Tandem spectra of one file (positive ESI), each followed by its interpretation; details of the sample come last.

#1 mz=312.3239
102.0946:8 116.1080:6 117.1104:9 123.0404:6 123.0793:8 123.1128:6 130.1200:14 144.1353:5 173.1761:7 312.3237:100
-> Best ion formula, uncertain: C20H42NO+. This scan alone may not settle the call. RT = 573 s

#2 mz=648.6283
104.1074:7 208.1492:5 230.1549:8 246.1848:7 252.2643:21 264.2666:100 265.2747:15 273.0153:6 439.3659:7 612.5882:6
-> Assigned ions: 246.1848 C16H24NO+, 104.1074 C5H14NO+. The ion is C42H82NO3+. RT = 578 s

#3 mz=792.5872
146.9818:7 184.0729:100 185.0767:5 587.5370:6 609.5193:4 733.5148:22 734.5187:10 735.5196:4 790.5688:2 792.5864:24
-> Losses from the precursor: C3H9N to 733.5148. A weak lead: PC O-38:6, C46H82NO7P, [M+H]+. This scan alone may not settle the call. RT = 578 s

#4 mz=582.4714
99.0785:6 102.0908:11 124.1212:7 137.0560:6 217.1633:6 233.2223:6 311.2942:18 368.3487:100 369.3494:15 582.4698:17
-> The ion is C34H64NO6+. This scan alone may not settle the call. RT = 578 s

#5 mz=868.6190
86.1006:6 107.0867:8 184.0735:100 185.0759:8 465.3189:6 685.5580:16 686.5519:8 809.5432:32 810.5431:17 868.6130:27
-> Fragments: 809.5432 C49H78O7P+, 184.0735 C5H15NO4P+. A weak lead: PC 44:8, C52H88NO8P, [M+H-H2O]+. RT = 579 s

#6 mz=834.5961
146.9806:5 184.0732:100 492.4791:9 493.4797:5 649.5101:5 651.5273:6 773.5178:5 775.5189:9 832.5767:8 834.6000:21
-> Probably PC 40:6, C48H84NO8P, as [M+H]+. RT = 580 s

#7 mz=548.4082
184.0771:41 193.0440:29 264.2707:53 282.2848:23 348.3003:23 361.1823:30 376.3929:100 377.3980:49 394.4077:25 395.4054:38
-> Best ion formula, uncertain: C29H59NO6P+. This scan alone may not settle the call. RT = 588 s

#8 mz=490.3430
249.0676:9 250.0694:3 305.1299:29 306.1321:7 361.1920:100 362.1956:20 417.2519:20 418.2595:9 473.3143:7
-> Best ion formula, uncertain: C29H49NO3P+. Class: Benzene and substituted derivatives. This scan alone may not settle the call. RT = 589 s.
Ranked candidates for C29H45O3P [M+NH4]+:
- bis(2,4-ditert-butylphenyl) methyl phosphite, COP(Oc1ccc(C(C)(C)C)cc1C(C)(C)C)Oc1ccc(C(C)(C)C)cc1C(C)(C)C (0.29)
- CC(C)(C)c1ccc(OP(C)(=O)Oc2ccc(C(C)(C)C)cc2C(C)(C)C)c(C(C)(C)C)c1 (0.08)
- none of these (0.63)

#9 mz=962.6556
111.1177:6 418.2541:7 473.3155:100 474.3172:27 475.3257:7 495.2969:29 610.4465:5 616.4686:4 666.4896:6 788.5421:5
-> Best ion formula, uncertain: C58H94NO6P2+. Class: Benzene and substituted derivatives. This ion alone may not settle the call. RT = 589 s

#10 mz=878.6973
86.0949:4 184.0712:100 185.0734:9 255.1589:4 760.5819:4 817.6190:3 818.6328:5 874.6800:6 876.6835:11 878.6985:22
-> Best ion formula, uncertain: C52H97NO7P+. RT = 596 s

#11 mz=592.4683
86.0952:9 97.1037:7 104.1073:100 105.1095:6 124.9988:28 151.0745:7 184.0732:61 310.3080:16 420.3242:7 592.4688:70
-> Probably LPC O-24:1, C32H66NO6P, as [M+H]+. RT = 599 s

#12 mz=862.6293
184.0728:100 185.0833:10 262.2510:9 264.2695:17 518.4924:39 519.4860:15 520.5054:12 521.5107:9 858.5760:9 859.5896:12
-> Fragment formulas: 518.4924 C34H64NO2+, 184.0728 C5H15NO4P+. Probably PC 42:6, C50H88NO8P, as [M+H]+. RT = 599 s

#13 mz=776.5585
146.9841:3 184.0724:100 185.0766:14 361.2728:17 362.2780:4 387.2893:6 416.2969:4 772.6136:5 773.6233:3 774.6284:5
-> Fragments: 387.2893 C25H39O3+, 361.2728 C23H37O3+, 184.0724 C5H15NO4P+. Best ion formula, uncertain: C45H79NO7P+. Class: Glycerophospholipids. RT = 603 s

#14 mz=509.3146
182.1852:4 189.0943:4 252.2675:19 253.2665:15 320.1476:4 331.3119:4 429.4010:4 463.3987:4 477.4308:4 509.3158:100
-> Best ion formula, uncertain: C30H47NaO3P+. This ion alone may not settle the call. RT = 603 s

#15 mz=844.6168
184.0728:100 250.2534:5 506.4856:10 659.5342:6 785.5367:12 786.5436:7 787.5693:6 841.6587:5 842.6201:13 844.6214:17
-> Best ion formula, uncertain: C48H88NNaO7P+. Class: Glycerophospholipids. This scan alone may not settle the call. RT = 612 s

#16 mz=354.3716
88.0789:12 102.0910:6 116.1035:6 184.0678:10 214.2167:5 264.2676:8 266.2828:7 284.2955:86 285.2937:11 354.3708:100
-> Fragments: 266.2828 C18H36N+, 214.2167 C13H28NO+, 102.0910 C5H12NO+. The ion is C23H48NO+. RT = 616 s

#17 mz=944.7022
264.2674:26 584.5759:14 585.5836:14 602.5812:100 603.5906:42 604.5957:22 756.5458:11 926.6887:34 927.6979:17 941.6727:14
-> Peaks explained: 926.6887 C52H96NO12+, 756.5458 C38H78NO13+, 584.5759 C40H74NO+, 264.2674 C18H34N+. Likely formula C52H97NO13 ([M+H]+, ion C52H98NO13+). RT = 619 s

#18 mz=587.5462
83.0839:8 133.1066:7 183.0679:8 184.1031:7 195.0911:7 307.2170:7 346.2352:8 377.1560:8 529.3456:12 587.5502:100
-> Best ion formula, uncertain: C36H72N2NaO2+. This ion alone may not settle the call. RT = 623 s

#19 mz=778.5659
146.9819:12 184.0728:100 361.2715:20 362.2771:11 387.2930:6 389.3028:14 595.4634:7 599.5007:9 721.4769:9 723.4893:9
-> Best ion formula, uncertain: C45H79NO7P+. The selected precursor is its M+2 isotope peak. RT = 628 s

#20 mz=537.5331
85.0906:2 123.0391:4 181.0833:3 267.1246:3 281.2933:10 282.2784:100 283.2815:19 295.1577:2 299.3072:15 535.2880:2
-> [M+H]+ of C34H68N2O2; a weak lead is N-[2-(hexadecanoylamino)ethyl]hexadecanamide, CCCCCCCCCCCCCCCC(=O)NCCNC(=O)CCCCCCCCCCCCCCC or something close to it. Class: Fatty Acyls. This scan alone may not settle the call. RT = 634 s.
Ranked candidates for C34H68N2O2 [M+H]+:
- N-[2-(hexadecanoylamino)ethyl]hexadecanamide, CCCCCCCCCCCCCCCC(=O)NCCNC(=O)CCCCCCCCCCCCCCC (0.59)
- none of these (0.41)

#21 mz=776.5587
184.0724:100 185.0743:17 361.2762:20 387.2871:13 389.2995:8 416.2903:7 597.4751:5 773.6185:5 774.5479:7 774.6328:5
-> Peaks explained: 416.2903 C22H43NO4P+, 387.2871 C25H39O3+, 184.0724 C5H15NO4P+. Best ion formula, uncertain: C45H79NO7P+. Class: Glycerophospholipids. RT = 634 s

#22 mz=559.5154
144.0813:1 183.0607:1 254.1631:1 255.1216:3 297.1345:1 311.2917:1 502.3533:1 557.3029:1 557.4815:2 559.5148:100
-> The ion is C34H68N2NaO2+. This ion alone may not settle the call. RT = 635 s

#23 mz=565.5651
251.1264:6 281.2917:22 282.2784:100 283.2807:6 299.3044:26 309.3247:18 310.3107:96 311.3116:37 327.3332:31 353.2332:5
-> [M+H]+ of C36H72N2O2; a weak lead is N-[2-(hexadecanoylamino)ethyl]octadecanamide, CCCCCCCCCCCCCCCCCC(=O)NCCNC(=O)CCCCCCCCCCCCCCC or something close to it. This scan alone may not settle the call. RT = 635 s.
Ranked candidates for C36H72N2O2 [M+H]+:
- N-[2-(hexadecanoylamino)ethyl]octadecanamide, CCCCCCCCCCCCCCCCCC(=O)NCCNC(=O)CCCCCCCCCCCCCCC (0.69)
- none of these (0.31)

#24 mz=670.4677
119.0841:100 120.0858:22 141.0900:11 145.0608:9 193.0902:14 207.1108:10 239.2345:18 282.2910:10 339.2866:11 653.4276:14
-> Best ion formula, uncertain: C40H64NO7+. This scan alone may not settle the call. RT = 638 s

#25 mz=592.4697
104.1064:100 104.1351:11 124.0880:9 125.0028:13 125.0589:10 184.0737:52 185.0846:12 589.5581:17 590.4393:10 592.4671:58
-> Assigned ions: 184.0737 C5H15NO4P+, 125.0589 C7H9O2+, 104.1064 C5H14NO+. Probably LPC O-24:1, C32H66NO6P, as [M+H]+. RT = 640 s

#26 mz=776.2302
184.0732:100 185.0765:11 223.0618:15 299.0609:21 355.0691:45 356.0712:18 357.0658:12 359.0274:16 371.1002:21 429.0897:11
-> Likely siloxane background ion. This scan alone may not settle the call. RT = 643 s

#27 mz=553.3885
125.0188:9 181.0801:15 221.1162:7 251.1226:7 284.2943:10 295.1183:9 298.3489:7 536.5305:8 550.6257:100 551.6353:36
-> Best ion formula, uncertain: C30H58NaO5S+. This scan alone may not settle the call. Much of the strong signal is not assigned to this ion. RT = 660 s

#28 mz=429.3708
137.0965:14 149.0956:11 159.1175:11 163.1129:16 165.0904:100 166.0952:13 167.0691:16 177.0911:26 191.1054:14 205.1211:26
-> The ion is C29H49O2+. This scan alone may not settle the call. RT = 660 s

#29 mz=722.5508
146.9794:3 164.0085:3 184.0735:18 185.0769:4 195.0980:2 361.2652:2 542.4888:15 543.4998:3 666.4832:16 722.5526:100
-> Losses from the precursor: C6H12O6 to 542.4888. Formula: undetermined. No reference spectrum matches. RT = 661 s

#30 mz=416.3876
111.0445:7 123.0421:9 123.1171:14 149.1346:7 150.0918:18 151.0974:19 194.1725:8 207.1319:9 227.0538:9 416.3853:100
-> Best ion formula, uncertain: C28H50NO+. This scan alone may not settle the call. RT = 666 s

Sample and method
Organism: Homo sapiens
Acquired on: maXis
Study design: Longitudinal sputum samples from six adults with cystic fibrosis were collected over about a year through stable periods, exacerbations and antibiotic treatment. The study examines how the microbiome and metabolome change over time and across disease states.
This injection: clinical group: cystic fibrosis; extract: ethyl acetate and methanol; material: sputum; method: Bruker maXis Impact II, C18 reversed-phase LC-MS/MS
Project: Longitudinal CF Sputum Samples
Tags: Cystic Fibrosis
